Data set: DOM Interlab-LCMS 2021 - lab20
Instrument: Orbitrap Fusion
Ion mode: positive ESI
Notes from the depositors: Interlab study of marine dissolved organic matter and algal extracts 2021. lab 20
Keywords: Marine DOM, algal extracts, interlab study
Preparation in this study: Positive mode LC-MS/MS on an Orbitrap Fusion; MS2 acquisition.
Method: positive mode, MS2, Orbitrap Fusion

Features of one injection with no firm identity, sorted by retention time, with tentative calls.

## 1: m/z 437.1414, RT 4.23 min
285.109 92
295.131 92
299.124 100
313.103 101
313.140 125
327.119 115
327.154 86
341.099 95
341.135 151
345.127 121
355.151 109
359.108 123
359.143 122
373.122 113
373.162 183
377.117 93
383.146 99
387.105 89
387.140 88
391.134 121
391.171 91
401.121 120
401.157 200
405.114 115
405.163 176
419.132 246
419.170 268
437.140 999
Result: Precursor loses CH4O to 405.114, 2 H2O to 401.121. Likely formula C21H24O10 ([M+H]+, ion C21H25O10+).

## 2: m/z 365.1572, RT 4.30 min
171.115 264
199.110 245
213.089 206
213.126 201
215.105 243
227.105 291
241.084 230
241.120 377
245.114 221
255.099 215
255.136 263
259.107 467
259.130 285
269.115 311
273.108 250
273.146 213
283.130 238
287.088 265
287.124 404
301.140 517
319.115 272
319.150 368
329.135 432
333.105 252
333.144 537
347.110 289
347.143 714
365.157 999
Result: Precursor loses 2 H2O to 329.135, C2H6O to 319.115, CH2O2 + H2O to 301.140. Assigned ions: 329.135 C19H21O5+, 301.140 C18H21O4+, 287.124 C17H19O4+, 241.120 C16H17O2+. Likely formula C19H24O7 ([M+H]+, ion C19H25O7+).

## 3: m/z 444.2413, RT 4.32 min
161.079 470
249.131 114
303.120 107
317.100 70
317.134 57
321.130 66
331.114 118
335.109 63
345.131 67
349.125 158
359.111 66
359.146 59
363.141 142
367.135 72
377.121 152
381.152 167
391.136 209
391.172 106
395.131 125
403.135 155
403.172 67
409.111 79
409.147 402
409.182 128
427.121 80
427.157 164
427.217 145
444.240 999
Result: Ion formula probably C18H38NO11+. The call may need more than this one scan.

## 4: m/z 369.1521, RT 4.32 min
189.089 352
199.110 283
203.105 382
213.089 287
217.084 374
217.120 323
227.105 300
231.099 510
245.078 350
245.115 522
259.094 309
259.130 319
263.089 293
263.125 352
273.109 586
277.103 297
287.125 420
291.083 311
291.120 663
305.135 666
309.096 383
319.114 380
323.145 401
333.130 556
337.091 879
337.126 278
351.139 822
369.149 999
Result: Precursor loses CH4O to 337.126, 2 H2O to 333.130, CH2O2 + H2O to 305.135, C6H12O6 to 189.089. Likely formula C18H24O8 ([M+H]+, ion C18H25O8+).

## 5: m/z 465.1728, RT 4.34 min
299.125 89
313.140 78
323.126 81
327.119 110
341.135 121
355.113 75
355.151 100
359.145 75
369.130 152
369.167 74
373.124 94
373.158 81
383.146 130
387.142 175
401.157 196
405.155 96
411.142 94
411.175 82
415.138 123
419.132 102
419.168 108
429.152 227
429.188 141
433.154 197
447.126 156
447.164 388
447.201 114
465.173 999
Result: Precursor loses 2 H2O to 429.152, 3 H2O to 411.142, CH2O2 + H2O to 401.157. Likely formula C23H28O10 ([M+H]+, ion C23H29O10+).

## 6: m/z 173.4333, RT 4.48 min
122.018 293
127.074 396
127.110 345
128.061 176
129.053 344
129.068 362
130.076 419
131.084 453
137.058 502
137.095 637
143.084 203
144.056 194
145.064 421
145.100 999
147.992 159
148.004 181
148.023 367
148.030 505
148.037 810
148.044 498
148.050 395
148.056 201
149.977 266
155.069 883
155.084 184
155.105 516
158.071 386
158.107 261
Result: No formula scored well. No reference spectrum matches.

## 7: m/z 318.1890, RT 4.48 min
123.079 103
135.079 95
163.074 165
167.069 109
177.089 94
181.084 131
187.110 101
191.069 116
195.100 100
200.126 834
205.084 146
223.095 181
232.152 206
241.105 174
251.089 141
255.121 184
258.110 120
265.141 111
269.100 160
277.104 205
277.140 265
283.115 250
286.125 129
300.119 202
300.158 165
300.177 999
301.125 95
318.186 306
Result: Precursor loses H2O to 300.177. Ion formula probably C16H24N5O2+. The call may need more than this one scan.

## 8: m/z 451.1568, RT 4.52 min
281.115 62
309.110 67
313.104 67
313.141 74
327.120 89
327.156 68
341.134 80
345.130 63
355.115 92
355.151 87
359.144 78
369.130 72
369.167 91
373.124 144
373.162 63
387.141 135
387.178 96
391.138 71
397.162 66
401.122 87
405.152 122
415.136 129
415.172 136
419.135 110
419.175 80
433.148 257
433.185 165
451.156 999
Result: Precursor loses 2 H2O to 415.136, CH2O2 to 405.152, CH2O2 + H2O to 387.141. Ion formula C22H27O10+; adduct and structure open.

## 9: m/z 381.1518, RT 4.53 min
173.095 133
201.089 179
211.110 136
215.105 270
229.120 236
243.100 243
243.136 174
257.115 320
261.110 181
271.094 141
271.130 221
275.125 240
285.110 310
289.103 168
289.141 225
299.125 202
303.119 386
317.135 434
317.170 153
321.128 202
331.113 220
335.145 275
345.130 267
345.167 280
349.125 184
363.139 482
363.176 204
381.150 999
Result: Precursor loses CH4O to 349.125, 2 H2O to 345.130, CH2O2 to 335.145, CH2O2 + H2O to 317.135. Peaks explained: 317.135 C18H21O5+, 303.119 C17H19O5+, 257.115 C16H17O3+. Likely formula C19H24O8 ([M+H]+, ion C19H25O8+).

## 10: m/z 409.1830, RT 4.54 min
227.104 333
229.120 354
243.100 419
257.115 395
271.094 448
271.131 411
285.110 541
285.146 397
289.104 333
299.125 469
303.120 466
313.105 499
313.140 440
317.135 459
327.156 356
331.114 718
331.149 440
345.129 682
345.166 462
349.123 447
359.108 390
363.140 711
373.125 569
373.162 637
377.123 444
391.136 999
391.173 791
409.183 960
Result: Precursor loses H2O to 391.173, 2 H2O to 373.162, C2H6O to 363.140, CH2O2 + H2O to 345.166. Fragment formulas: 391.173 C21H27O7+, 363.140 C19H23O7+, 345.129 C19H21O6+, 331.114 C18H19O6+. Likely formula C21H28O8 ([M+H]+, ion C21H29O8+).

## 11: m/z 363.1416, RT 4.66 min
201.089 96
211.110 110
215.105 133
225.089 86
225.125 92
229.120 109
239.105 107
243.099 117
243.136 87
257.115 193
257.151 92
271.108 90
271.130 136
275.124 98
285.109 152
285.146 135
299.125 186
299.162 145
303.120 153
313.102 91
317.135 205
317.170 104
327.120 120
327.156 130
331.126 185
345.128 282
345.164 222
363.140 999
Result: Precursor loses 2 H2O to 327.120, CH2O2 to 317.135, C2H4O2 to 303.120, CH2O2 + H2O to 299.125. Likely formula C19H22O7 ([M+H]+, ion C19H23O7+).

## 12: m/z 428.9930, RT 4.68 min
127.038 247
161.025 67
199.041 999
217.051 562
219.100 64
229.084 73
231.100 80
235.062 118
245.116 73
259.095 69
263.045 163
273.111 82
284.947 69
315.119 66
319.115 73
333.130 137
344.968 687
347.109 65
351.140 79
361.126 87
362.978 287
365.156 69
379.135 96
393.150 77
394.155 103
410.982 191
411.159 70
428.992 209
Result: Precursor loses H2O to 410.982. Low-mass fragments fit 127.038 C6H7O3+. No formula scored well. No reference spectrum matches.

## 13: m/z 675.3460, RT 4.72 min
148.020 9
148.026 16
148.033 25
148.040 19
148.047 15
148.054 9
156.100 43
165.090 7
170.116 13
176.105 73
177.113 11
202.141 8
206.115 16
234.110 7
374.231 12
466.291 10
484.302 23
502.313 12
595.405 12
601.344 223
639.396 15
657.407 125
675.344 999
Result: Precursor loses C2H2O3 to 601.344. Low-mass fragments fit 170.116 C9H16NO2+, 156.100 C8H14NO2+. No formula scored well. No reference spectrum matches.

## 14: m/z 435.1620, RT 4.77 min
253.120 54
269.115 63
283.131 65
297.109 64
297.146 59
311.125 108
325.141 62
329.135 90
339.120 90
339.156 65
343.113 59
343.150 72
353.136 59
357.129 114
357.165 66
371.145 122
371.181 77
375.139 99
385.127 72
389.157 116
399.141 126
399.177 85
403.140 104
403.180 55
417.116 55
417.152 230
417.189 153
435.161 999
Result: Precursor loses 2 H2O to 399.141, CH2O2 to 389.157, CH2O2 + H2O to 371.145. Ion formula C22H27O9+; adduct and structure open.

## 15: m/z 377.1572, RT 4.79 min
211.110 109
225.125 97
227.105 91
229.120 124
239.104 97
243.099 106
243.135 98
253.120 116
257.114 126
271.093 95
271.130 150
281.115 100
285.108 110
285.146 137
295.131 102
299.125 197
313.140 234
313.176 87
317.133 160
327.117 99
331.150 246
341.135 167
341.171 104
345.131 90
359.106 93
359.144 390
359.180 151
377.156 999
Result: Precursor loses CH4O to 345.131, 2 H2O to 341.135, CH2O2 + H2O to 313.140. Likely formula C20H24O7 ([M+H]+, ion C20H25O7+).
